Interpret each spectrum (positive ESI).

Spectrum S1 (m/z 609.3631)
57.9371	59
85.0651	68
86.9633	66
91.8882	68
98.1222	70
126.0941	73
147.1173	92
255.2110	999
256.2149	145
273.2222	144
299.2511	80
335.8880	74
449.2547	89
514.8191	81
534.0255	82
Best ion formula, uncertain: C33H53O10+. A better scan would help confirm this. Estimated probability 0.79. Retention 287 s.

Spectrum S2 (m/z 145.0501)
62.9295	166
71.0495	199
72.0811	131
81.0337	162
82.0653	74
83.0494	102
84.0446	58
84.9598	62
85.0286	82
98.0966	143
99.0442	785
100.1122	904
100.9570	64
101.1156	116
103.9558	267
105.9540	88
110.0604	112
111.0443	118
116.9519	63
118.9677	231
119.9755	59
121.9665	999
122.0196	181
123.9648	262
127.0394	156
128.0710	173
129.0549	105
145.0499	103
Composition C6H9O4+; not identified further. Much of the strong signal is not assigned to this ion. Retention 278 s.

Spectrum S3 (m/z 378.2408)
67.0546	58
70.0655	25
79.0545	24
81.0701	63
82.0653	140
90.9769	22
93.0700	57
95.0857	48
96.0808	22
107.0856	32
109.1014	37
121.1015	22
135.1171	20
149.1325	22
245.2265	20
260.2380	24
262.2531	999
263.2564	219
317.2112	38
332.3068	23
Composition C18H37NO5P+; not identified further. Much of the strong signal is not assigned to this ion. Retention 266 s.

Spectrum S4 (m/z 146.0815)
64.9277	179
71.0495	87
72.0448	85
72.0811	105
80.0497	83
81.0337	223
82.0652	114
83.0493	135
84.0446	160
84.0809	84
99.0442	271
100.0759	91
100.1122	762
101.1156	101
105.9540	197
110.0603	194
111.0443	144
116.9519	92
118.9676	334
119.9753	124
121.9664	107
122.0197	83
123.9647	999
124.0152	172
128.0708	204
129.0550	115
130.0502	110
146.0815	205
Composition C6H12NO3+; not identified further. Another ion of the same compound would help confirm this. Much of the strong signal is not assigned to this ion. Retention 282 s.

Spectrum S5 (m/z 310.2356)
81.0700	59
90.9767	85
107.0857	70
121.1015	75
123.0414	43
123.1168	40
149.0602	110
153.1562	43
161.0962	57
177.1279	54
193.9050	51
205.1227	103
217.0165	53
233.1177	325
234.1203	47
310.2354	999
Composition C16H33NNaO3+; not identified further. Another ion of the same compound would help confirm this. Retention 285 s.

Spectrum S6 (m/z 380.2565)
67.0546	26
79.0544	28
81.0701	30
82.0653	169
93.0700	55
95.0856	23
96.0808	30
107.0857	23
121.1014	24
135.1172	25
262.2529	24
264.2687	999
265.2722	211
Likely the lipid SPBP 18:1;O2 (C18H38NO5P, [M+H]+). Much of the strong signal is not assigned to this ion. Retention 283 s.

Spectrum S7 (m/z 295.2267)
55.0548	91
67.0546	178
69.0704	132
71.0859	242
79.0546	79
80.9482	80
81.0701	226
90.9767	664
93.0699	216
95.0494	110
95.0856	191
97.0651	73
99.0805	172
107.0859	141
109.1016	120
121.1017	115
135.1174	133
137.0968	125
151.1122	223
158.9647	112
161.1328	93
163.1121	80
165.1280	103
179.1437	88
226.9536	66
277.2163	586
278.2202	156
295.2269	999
Ion C18H31O3+, likely [M+H]+ of C18H30O3; structure open. Estimated probability 0.83. Retention 264 s.

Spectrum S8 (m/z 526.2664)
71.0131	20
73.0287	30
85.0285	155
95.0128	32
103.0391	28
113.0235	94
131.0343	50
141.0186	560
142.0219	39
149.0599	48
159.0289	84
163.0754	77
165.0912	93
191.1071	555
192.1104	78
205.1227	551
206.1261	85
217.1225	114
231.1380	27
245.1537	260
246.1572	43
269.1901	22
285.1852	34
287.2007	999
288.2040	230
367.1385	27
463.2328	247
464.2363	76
Ion C26H40NO10+, likely [M+NH4]+ of C26H36O10; structure open. Likely class: Prenol lipids. Estimated probability 0.88. Retention 274 s.

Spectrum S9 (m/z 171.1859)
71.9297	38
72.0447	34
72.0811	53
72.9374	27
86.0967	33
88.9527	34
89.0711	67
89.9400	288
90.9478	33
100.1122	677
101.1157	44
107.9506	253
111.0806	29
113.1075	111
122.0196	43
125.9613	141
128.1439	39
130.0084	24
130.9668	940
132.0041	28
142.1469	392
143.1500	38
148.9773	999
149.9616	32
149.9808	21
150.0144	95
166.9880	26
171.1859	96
Composition C10H23N2+; not identified further. A better scan would help confirm this. Much of the strong signal is not assigned to this ion. Retention 280 s.

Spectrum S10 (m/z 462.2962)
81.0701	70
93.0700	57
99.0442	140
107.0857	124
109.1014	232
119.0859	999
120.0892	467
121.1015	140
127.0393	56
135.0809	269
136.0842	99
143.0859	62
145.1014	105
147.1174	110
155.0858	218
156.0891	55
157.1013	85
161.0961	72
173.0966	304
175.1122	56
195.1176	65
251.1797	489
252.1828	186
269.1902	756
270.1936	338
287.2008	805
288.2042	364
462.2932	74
Ranked ion formulas (unconfirmed): C25H40N3O5+, score 0.13. Fragments with one fitting formula: 155.0858 C12H11+, 135.0809 C9H11O+, 119.0859 C9H11+, 109.1014 C8H13+, 99.0442 C5H7O2+. Retention 285 s.

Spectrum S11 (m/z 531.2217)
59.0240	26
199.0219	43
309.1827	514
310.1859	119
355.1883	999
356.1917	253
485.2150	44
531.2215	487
Ion C26H36NaO10+, likely [M+Na]+ of C26H36O10; structure open. Estimated probability 0.90. Retention 276 s.

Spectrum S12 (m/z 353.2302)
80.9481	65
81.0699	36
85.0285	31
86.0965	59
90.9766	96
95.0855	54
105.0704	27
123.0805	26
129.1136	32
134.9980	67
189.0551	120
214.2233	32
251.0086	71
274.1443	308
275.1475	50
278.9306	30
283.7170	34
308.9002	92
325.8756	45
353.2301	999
Fragments with one fitting formula: 129.1136 C5H13N4+, 95.0855 C7H11+, 86.0965 C5H12N+, 85.0285 C4H5O2+, 81.0699 C6H9+. Often a marker: 86.0965 (leucine or isoleucine immonium); isomers are possible. Retention 268 s.

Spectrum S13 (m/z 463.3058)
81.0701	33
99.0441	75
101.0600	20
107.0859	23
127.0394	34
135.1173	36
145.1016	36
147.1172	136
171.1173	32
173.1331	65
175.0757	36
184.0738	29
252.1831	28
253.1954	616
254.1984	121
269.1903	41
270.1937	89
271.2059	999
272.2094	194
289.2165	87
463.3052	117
Ion C27H43O6+, likely [M+H]+ of C27H42O6; structure open. Estimated probability 0.82. Retention 265 s.

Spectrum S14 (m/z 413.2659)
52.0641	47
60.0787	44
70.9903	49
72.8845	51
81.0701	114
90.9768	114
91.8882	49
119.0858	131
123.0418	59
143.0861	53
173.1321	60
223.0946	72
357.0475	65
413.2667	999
Best ion formula, uncertain: C24H38NaO4+. A better scan would help confirm this. Estimated probability 0.83. Retention 270 s.
Structure candidates for C24H38O4 [M+Na]+, most likely first: 3a,7k-chenodeoxy-cholic-acid, CC(CCC(=O)O)C1CCC2C3C(=O)CC4CC(O)CCC4(C)C3CCC12C (15%); 3beta,6beta-Dihydroxychol-4-en-24-oic Acid, CC(CCC(=O)O)C1CCC2C3CC(O)C4=CC(O)CCC4(C)C3CCC12C (3%); other (82%)

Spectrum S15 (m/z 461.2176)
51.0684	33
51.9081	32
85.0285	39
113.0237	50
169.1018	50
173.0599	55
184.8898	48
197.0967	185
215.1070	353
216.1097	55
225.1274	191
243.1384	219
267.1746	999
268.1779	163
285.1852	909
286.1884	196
Ion C25H33O8+, likely [M+H]+ of C25H32O8; structure open. Estimated probability 0.87. Retention 259 s.

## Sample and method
Source: Homo sapiens
Acquired on: Q Exactive
Study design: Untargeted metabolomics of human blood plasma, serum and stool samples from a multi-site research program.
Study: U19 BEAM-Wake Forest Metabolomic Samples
